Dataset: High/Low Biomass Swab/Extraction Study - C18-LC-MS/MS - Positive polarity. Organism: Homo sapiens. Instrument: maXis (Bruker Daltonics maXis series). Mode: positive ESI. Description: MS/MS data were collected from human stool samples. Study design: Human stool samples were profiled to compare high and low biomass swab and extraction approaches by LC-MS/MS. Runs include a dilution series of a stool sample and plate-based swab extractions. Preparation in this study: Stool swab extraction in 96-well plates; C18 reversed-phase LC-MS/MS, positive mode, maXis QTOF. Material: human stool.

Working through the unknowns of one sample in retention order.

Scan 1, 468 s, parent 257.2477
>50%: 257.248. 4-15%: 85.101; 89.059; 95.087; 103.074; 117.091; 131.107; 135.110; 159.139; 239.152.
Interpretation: Composition C16H33O2+; not identified further.

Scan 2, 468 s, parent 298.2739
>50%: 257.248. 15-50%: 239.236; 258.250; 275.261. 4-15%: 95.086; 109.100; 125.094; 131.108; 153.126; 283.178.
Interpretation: Best ion formula, uncertain: C18H36NO2+.
Fragment ions: 95.086 = C7H11+; 109.100 = C8H13+ (loss of C10H23NO2); 131.108 = C7H15O2+ (loss of C11H21N); 153.126 = C10H17O+ (loss of C8H19NO); 239.236 = C16H31O+ (loss of C2H5NO); 257.248 = C16H33O2+ (loss of C2H3N)

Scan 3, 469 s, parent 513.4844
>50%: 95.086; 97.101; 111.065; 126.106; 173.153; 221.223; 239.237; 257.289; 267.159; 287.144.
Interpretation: Best ion formula, uncertain: C32H65O4+. This scan alone may not settle the call. Much of the strong signal is not assigned to this ion.

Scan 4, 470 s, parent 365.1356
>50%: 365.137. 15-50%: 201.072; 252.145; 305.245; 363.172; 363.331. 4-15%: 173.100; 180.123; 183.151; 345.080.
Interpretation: Composition C20H22NaO5+; not identified further. This ion alone may not settle the call. Much of the strong signal is not assigned to this ion.

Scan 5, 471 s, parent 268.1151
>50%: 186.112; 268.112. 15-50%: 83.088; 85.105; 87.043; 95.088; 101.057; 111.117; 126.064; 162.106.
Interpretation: Fragments with one fitting formula: 111.117 C8H15+, 87.043 C4H7O2+.

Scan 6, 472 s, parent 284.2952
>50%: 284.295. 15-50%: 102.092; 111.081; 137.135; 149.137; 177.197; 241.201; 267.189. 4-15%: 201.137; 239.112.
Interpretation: Best ion formula, uncertain: C18H38NO+.

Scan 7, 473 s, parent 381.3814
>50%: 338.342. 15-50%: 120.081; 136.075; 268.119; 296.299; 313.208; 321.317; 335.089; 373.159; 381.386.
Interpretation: Candidate ion formulas, none certain: C24H49N2O+ (37% of fragment height).

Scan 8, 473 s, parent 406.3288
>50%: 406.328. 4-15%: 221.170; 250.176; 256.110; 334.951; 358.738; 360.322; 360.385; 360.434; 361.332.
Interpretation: Composition C23H45NNaO3+; not identified further. This ion alone may not settle the call.

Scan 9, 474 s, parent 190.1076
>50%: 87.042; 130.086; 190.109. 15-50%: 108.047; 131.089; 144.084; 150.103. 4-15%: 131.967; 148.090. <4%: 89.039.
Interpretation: Best ion formula, uncertain: C8H16NO4+.

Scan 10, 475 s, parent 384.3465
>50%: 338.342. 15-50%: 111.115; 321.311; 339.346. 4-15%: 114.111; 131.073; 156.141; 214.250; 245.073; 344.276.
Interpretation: Best ion formula, uncertain: C23H46NO3+.

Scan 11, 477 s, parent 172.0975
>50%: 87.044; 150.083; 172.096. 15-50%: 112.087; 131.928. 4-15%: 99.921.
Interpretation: Best ion formula, uncertain: C8H14NO3+.
Fragment ions: 87.044 = C4H7O2+ (loss of C4H7NO); 172.096 = C8H14NO3+ (precursor)

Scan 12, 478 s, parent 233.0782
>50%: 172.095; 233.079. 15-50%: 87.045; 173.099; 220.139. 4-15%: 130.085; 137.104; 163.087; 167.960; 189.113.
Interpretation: Fragments with one fitting formula: 87.045 C4H7O2+.

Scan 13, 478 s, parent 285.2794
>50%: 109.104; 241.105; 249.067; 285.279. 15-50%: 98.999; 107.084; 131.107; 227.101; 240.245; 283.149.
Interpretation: Best ion formula, uncertain: C18H37O2+.

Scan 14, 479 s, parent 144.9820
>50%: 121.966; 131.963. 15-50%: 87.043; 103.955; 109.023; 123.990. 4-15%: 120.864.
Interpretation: Reads as iron adduct ion (FeC3H7NO2+).

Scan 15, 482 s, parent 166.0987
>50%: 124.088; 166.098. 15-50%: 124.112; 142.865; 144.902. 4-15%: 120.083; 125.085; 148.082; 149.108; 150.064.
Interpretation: Composition C8H12N3O+; not identified further. This scan alone may not settle the call.

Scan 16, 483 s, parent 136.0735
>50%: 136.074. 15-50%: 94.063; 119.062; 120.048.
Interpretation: Best ion formula, uncertain: C6H11NNaO+. This scan alone may not settle the call.

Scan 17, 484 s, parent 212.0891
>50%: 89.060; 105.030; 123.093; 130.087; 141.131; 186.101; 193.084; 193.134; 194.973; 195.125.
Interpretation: Best ion formula, uncertain: C8H15NNaO4+. This ion alone may not settle the call.

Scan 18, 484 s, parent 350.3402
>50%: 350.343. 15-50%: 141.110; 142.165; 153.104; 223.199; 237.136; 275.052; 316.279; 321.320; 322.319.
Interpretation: No annotation.

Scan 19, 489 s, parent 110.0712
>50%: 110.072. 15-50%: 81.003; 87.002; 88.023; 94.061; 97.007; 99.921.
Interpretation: Best ion formula, uncertain: C5H8N3+. This scan alone may not settle the call. Much of the strong signal is not assigned to this ion.

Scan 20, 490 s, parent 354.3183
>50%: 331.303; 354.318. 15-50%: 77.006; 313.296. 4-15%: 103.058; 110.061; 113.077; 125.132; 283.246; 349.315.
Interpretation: Fragments with one fitting formula: 125.132 C9H17+.

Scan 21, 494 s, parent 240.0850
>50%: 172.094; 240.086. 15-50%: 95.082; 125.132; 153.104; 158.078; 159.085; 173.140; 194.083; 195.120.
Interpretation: Best ion formula, uncertain: C9H15NNaO5+. This ion alone may not settle the call.

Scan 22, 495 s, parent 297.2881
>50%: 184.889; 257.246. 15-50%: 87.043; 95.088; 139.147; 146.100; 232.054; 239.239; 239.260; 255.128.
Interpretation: Fragments with one fitting formula: 139.147 C10H19+, 87.043 C4H7O2+.

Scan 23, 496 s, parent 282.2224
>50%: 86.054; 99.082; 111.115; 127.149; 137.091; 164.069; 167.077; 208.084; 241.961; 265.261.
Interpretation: Fragments with one fitting formula: 127.149 C9H19+.

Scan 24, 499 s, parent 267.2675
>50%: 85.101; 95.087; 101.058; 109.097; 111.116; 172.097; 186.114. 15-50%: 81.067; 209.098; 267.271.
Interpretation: Best ion formula, uncertain: C18H35O+. Much of the strong signal is not assigned to this ion.

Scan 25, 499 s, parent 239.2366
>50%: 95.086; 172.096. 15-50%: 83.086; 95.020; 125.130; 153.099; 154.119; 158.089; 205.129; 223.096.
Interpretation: Best ion formula, uncertain: C16H31O+. This scan alone may not settle the call. Much of the strong signal is not assigned to this ion.

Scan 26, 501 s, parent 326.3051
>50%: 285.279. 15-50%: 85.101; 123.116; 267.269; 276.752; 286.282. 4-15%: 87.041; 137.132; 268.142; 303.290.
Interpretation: Best ion formula, uncertain: C20H40NO2+.

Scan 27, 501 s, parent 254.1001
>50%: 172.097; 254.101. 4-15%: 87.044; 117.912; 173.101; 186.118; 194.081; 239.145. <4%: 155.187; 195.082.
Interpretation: Likely formula C10H17NO5 ([M+Na]+, ion C10H17NNaO5+). Class: Carboxylic acids and derivatives. This scan alone may not settle the call.
Fragment ions: 87.044 = C4H7O2+ (loss of C6H10NNaO3); 172.097 = C8H14NO3+ (loss of C2H3NaO2); 254.101 = C10H17NNaO5+ (precursor)
Structure candidates for C10H17NO5 [M+Na]+, most likely first: 2-[acetyl(2-acetyloxyethyl)amino]ethyl acetate, CC(=O)OCCN(CCOC(C)=O)C(C)=O (43%); something else (57%)

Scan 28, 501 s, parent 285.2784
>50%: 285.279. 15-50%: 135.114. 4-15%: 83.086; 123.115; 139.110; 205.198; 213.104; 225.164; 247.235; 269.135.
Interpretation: Composition C18H37O2+; not identified further. This scan alone may not settle the call.

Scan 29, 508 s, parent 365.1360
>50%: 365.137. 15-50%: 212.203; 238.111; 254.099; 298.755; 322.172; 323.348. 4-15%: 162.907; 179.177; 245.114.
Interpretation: Best ion formula, uncertain: C20H22NaO5+. This ion alone may not settle the call. Much of the strong signal is not assigned to this ion.

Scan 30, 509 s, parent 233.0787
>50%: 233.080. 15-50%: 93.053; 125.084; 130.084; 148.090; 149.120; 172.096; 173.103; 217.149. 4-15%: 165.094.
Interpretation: Fragments with one fitting formula: 93.053 C3H9O3+.

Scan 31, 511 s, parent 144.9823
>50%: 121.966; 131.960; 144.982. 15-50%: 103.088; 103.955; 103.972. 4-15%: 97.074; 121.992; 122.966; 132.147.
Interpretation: Reads as iron adduct ion (FeC3H7NO2+). This scan alone may not settle the call.

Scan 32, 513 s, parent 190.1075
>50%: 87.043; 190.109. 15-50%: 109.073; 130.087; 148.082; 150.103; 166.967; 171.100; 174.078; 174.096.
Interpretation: Best ion formula, uncertain: C8H16NO4+.

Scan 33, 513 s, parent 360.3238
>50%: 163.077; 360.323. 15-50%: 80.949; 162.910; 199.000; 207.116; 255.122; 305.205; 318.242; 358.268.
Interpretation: Composition C22H43NNaO+; not identified further. This ion alone may not settle the call. Much of the strong signal is not assigned to this ion.

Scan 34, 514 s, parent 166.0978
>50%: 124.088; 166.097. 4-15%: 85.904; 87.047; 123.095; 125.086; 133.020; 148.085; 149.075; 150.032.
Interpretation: Composition C8H12N3O+; not identified further. This scan alone may not settle the call.
